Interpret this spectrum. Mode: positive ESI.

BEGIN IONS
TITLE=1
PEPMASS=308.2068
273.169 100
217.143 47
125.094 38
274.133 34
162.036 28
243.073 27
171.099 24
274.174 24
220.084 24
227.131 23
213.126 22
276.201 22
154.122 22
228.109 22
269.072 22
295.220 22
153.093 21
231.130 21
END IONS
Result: Neutral losses: H2O + NH3 to 273.169, C3H9NO2 to 217.143. Elutes at 4.0 min.

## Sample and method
Instrument: maXis
Sample: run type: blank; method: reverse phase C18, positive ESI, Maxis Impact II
Data set: Lululemon clothes study
Accession: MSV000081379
